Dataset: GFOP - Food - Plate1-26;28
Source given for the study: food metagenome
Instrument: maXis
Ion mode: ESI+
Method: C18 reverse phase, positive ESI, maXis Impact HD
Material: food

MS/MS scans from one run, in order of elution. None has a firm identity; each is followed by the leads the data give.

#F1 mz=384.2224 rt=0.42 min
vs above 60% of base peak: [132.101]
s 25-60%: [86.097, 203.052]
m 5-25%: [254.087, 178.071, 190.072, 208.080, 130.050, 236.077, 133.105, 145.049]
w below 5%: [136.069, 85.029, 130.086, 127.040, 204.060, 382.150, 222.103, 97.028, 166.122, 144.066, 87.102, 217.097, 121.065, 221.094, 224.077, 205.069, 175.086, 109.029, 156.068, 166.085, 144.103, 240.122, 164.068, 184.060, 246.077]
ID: Tentative composition C17H30N5O5+. Another ion of the same compound would help confirm this.
Peak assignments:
- m/z 85.029 C4H5O2+
- m/z 86.097 C5H12N+
- m/z 130.050 C5H8NO3+
- m/z 130.086 C6H12NO2+
- m/z 132.101 C6H14NO2+
- m/z 145.049 C6H9O4+
- m/z 254.087 C9H12N5O4+ (loss of C8H18O)

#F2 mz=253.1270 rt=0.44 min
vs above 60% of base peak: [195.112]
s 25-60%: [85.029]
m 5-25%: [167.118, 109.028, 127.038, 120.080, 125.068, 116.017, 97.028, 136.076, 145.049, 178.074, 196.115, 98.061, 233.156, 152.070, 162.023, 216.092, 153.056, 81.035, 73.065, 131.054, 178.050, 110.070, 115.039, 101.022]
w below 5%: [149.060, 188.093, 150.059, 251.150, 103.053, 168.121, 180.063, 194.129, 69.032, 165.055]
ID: By mass alone: 85.029 C4H5O2+, 81.035 C5H5O+.

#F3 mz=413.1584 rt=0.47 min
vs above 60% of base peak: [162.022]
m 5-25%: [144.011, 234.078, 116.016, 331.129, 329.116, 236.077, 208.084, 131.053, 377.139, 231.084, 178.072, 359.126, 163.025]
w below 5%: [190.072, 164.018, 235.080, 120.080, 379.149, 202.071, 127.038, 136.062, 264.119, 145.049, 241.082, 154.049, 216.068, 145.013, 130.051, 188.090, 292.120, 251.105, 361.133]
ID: Formula candidates: C19H29N2O4S2+ (100% of fragment height).

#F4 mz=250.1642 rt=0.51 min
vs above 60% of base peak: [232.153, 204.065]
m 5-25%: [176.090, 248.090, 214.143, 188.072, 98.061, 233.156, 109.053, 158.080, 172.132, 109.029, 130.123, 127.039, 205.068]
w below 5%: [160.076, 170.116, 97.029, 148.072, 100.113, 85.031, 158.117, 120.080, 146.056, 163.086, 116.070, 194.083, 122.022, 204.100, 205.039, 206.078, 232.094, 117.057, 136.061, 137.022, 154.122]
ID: Tentative composition C11H24NO5+. A better scan would help confirm this.
Peak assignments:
- m/z 97.029 C5H5O2+ (loss of C6H19NO3)
- m/z 98.061 C5H8NO+ (loss of C6H16O4)
- m/z 100.113 C6H14N+ (loss of C5H10O5)
- m/z 109.029 C6H5O2+ (loss of C5H19NO3)
- m/z 127.039 C6H7O3+ (loss of C5H17NO2)
- m/z 130.123 C7H16NO+ (loss of C4H8O4)
- m/z 170.116 C9H16NO2+ (loss of C2H8O3)
- m/z 172.132 C9H18NO2+ (loss of C2H6O3)
- m/z 176.090 C7H14NO4+ (loss of C4H10O)
- m/z 214.143 C11H20NO3+ (loss of 2 H2O)
- m/z 232.153 C11H22NO4+ (loss of H2O)

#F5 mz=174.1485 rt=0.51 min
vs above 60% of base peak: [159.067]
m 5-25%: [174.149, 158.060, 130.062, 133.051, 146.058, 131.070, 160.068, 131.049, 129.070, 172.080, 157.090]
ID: Tentative composition C9H20NO2+. Some main peaks are unassigned, so the spectrum may be mixed.

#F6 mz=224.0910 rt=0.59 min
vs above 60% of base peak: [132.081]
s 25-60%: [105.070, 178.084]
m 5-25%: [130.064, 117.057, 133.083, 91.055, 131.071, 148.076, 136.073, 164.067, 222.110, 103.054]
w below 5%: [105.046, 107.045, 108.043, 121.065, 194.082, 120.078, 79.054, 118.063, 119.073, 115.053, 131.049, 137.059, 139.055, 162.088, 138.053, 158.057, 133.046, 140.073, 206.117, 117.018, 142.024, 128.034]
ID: [M+H]+ of C11H13NO4; best candidate, uncertain: 2-(carboxymethylamino)-3-phenylpropanoic acid, O=C(O)CNC(Cc1ccccc1)C(=O)O. Class: Carboxylic acids and derivatives.
Possible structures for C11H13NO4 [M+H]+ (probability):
- 2-(carboxymethylamino)-3-phenylpropanoic acid, O=C(O)CNC(Cc1ccccc1)C(=O)O (0.59)
- something else (0.41)
Peak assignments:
- m/z 79.054 C6H7+ (loss of C5H7NO4)
- m/z 91.055 C7H7+ (loss of C4H7NO4)
- m/z 103.054 C8H7+ (loss of C3H7NO4)
- m/z 105.070 C8H9+ (loss of C3H5NO4)
- m/z 108.043 C6H6NO+ (loss of C5H8O3)
- m/z 121.065 C8H9O+ (loss of C3H5NO3)
- m/z 130.064 C9H8N+ (loss of C2H6O4)
- m/z 131.071 C6H11O3+ (loss of C5H3NO)
- m/z 132.081 C9H10N+ (loss of C2H4O4)
- m/z 148.076 C9H10NO+ (loss of C2H4O3)
- m/z 194.082 C10H12NO3+ (loss of CH2O)

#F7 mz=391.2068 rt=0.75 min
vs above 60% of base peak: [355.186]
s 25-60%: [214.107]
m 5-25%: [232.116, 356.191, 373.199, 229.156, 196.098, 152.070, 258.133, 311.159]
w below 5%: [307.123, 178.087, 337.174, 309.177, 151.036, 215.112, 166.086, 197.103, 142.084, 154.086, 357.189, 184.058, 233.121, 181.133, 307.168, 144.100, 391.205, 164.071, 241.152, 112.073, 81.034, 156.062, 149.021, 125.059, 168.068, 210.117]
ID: Likely formula C17H30N2O8 ([M+H]+, ion C17H31N2O8+). A better scan would help confirm this.
Peak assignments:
- m/z 152.070 C8H10NO2+
- m/z 178.087 C10H12NO2+
- m/z 196.098 C10H14NO3+ (loss of C7H17NO5)
- m/z 214.107 C10H16NO4+ (loss of C7H15NO4)
- m/z 229.156 C11H21N2O3+ (loss of C6H10O5)
- m/z 232.116 C10H18NO5+ (loss of C7H13NO3)
- m/z 258.133 C12H20NO5+ (loss of C5H11NO3)
- m/z 311.159 C15H23N2O5+ (loss of C2H8O3)
- m/z 337.174 C17H25N2O5+ (loss of 3 H2O)
- m/z 355.186 C17H27N2O6+ (loss of 2 H2O)
- m/z 373.199 C17H29N2O7+ (loss of H2O)
- m/z 391.205 precursor

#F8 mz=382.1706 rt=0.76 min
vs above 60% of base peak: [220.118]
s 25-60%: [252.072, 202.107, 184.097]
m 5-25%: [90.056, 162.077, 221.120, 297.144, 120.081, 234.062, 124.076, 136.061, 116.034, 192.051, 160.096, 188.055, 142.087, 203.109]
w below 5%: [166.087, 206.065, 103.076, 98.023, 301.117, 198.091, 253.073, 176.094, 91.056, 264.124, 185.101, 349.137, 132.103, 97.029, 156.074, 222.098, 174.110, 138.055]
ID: Tentatively CC(C)(COC1OC(CO)C(O)C(O)C1O)C(O)C(=O)NCCC(=O)O or a related isomer (C15H27NO10, [M+H]+). Class: Fatty Acyls.
Possible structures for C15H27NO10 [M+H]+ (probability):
- CC(C)(COC1OC(CO)C(O)C(O)C1O)C(O)C(=O)NCCC(=O)O (0.23)
- something else (0.77)
Peak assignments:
- m/z 90.056 C3H8NO2+
- m/z 116.034 C4H6NO3+
- m/z 120.081 C8H10N+
- m/z 124.076 C7H10NO+
- m/z 136.061 C4H10NO4+
- m/z 142.087 C7H12NO2+
- m/z 160.096 C7H14NO3+
- m/z 162.077 C6H12NO4+
- m/z 166.087 C9H12NO2+
- m/z 184.097 C9H14NO3+ (loss of C6H14O7)
- m/z 188.055 C7H10NO5+ (loss of C8H18O5)
- m/z 192.051 C6H10NO6+ (loss of C9H18O4)
- m/z 202.107 C9H16NO4+ (loss of C6H12O6)
- m/z 206.065 C7H12NO6+ (loss of C8H16O4)
- m/z 220.118 C9H18NO5+ (loss of C6H10O5)
- m/z 234.062 C8H12NO7+ (loss of C7H16O3)
- m/z 252.072 C8H14NO8+ (loss of C7H14O2)

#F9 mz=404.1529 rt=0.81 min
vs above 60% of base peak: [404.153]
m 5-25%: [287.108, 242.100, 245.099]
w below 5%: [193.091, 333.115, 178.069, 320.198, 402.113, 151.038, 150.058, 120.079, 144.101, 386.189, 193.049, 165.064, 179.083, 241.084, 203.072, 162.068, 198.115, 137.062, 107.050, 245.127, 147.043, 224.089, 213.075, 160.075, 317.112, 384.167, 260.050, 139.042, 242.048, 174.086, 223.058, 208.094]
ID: Likely formula C15H27NO10 ([M+Na]+, ion C15H27NNaO10+). A better scan would help confirm this.
Possible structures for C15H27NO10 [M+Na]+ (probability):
- CC(C)(COC1OC(CO)C(O)C(O)C1O)C(O)C(=O)NCCC(=O)O (0.15)
- something else (0.85)
Peak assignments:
- m/z 107.050 C7H7O+
- m/z 144.101 C7H14NO2+
- m/z 178.069 C6H12NO5+
- m/z 198.115 C10H16NO3+
- m/z 203.072 C12H11O3+
- m/z 208.094 C9H15NNaO3+ (loss of C6H12O7)
- m/z 223.058 C9H12NaO5+ (loss of C6H15NO5)
- m/z 224.089 C9H15NNaO4+ (loss of C6H12O6)
- m/z 242.048 C6H12NO9+ (loss of C9H15NaO)
- m/z 242.100 C9H17NNaO5+ (loss of C6H10O5)
- m/z 245.099 C9H18NaO6+ (loss of C6H9NO4)
- m/z 287.108 C11H20NaO7+ (loss of C4H7NO3)
- m/z 404.153 precursor

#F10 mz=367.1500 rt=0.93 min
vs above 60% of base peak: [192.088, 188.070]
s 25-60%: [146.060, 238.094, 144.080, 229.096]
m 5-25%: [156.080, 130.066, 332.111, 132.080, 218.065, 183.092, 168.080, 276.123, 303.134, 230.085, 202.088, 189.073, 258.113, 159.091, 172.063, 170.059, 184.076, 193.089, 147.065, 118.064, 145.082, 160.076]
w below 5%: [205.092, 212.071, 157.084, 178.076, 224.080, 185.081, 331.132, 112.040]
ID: [M+H]+ of C17H22N2O7; best candidate, uncertain: 1-beta-D-Glucopyranosyl-L-tryptophan, NC(Cc1cn(C2OC(CO)C(O)C(O)C2O)c2ccccc12)C(=O)O. Class: Nucleoside and nucleotide analogues.
Possible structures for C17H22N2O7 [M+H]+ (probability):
- 1-beta-D-Glucopyranosyl-L-tryptophan, NC(Cc1cn(C2OC(CO)C(O)C(O)C2O)c2ccccc12)C(=O)O (0.68)
- Tryptophan 2-C-mannoside, NC(Cc1c(C2OC(CO)C(O)C(O)C2O)[nH]c2ccccc12)C(=O)O (0.09)
- something else (0.23)
Peak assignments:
- m/z 112.040 C5H6NO2+
- m/z 118.064 C8H8N+
- m/z 130.066 C9H8N+
- m/z 132.080 C9H10N+
- m/z 144.080 C10H10N+
- m/z 146.060 C9H8NO+
- m/z 156.080 C11H10N+
- m/z 159.091 C10H11N2+
- m/z 160.076 C10H10NO+
- m/z 168.080 C12H10N+ (loss of C5H13NO7)
- m/z 170.059 C11H8NO+ (loss of C6H15NO6)
- m/z 183.092 C12H11N2+ (loss of C5H12O7)
- m/z 184.076 C12H10NO+ (loss of C5H13NO6)
- m/z 185.081 C9H13O4+ (loss of C8H10N2O3)
- m/z 188.070 C11H10NO2+ (loss of C6H13NO5)
- m/z 192.088 C7H14NO5+ (loss of C10H9NO2)
- m/z 202.088 C12H12NO2+ (loss of C5H11NO5)
- m/z 218.065 C8H12NO6+ (loss of C9H11NO)
- m/z 229.096 C13H13N2O2+ (loss of C4H10O5)
- m/z 258.113 C15H16NO3+ (loss of C2H7NO4)
- m/z 276.123 C15H18NO4+ (loss of C2H5NO3)
- m/z 303.134 C16H19N2O4+ (loss of CH2O2 + H2O)
- m/z 331.132 C17H19N2O5+ (loss of 2 H2O)
- m/z 332.111 C17H18NO6+ (loss of H2O + NH3)

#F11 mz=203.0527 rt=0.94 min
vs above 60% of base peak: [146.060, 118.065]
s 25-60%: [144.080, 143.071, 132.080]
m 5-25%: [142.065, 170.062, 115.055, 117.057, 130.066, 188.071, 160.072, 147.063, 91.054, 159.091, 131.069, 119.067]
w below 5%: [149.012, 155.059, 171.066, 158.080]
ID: Tentative composition C8H11O6+. A better scan would help confirm this. Some main peaks are unassigned, so the spectrum may be mixed.

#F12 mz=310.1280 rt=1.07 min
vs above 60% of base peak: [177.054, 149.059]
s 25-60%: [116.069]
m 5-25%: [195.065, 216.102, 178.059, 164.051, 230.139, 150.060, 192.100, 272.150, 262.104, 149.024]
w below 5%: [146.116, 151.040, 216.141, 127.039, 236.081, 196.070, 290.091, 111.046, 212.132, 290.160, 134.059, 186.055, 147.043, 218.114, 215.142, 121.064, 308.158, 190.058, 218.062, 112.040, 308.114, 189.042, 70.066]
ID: Likely formula C15H19NO6 ([M+H]+, ion C15H20NO6+).
Peak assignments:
- m/z 116.069 C5H10NO2+ (loss of C10H10O4)
- m/z 127.039 C6H7O3+ (loss of C9H13NO3)
- m/z 146.116 C7H16NO2+ (loss of C8H4O4)
- m/z 149.024 C8H5O3+ (loss of C7H15NO3)
- m/z 149.059 C9H9O2+ (loss of C6H11NO4)
- m/z 151.040 C8H7O3+ (loss of C7H13NO3)
- m/z 177.054 C10H9O3+ (loss of C5H11NO3)
- m/z 195.065 C10H11O4+ (loss of C5H9NO2)
- m/z 216.102 C13H14NO2+ (loss of C2H6O4)

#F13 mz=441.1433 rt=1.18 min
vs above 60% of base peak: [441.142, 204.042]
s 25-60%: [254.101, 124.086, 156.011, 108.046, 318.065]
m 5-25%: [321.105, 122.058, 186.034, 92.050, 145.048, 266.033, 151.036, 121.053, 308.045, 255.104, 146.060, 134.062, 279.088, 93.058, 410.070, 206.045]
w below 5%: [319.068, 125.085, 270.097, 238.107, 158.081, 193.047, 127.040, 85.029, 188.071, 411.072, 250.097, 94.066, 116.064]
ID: Likely Cc1cc(C)nc(NS(=O)(=O)c2ccc(NC3OC(CO)C(O)C(O)C3O)cc2)n1 (C18H24N4O7S, [M+H]+). Class: Benzene and substituted derivatives.
Possible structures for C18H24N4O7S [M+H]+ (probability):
- Cc1cc(C)nc(NS(=O)(=O)c2ccc(NC3OC(CO)C(O)C(O)C3O)cc2)n1 (0.74)
- something else (0.26)
Peak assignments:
- m/z 85.029 C4H5O2+
- m/z 92.050 C6H6N+
- m/z 94.066 C6H8N+
- m/z 108.046 C6H6NO+
- m/z 124.086 C6H10N3+
- m/z 127.040 C6H7O3+
- m/z 134.062 C8H8NO+
- m/z 146.060 C9H8NO+
- m/z 151.036 C3H7N2O5+
- m/z 156.011 C6H6NO2S+
- m/z 158.081 C7H12NO3+
- m/z 188.071 C11H10NO2+
- m/z 193.047 C5H9N2O6+
- m/z 238.107 C12H16NO4+
- m/z 250.097 C15H12N3O+ (loss of C3H13NO6S)
- m/z 266.033 C8H12NO7S+ (loss of C10H13N3)
- m/z 441.142 precursor

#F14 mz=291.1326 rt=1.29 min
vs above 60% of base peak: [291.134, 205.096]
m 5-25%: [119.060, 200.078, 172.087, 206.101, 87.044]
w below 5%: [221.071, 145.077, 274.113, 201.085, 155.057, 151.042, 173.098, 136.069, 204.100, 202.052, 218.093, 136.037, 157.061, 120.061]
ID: Likely formula C15H18N2O4 ([M+H]+, ion C15H19N2O4+). A better scan would help confirm this.
Peak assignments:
- m/z 87.044 C4H7O2+
- m/z 119.060 C7H7N2+ (loss of C8H12O4)
- m/z 145.077 C9H9N2+ (loss of C6H10O4)
- m/z 205.096 C11H13N2O2+ (loss of C4H6O2)
- m/z 221.071 C14H9N2O+ (loss of CH10O3)
- m/z 291.134 precursor

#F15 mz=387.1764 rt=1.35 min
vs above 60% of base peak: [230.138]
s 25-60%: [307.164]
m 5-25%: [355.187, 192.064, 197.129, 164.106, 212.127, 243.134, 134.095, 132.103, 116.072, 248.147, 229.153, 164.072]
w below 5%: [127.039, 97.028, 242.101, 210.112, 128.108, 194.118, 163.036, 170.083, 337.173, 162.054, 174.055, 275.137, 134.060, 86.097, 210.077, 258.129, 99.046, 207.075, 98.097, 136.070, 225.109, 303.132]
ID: By mass alone: 116.072 C5H10NO2+. Formula candidates: C17H27N2O8+ (100% of fragment height).

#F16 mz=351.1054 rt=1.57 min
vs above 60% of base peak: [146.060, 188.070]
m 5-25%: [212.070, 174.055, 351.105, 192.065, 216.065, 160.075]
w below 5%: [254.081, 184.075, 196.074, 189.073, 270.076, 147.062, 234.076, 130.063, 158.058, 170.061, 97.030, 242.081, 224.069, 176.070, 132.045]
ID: Likely formula C15H20O8 ([M+Na]+, ion C15H20NaO8+). Another ion of the same compound would help confirm this.
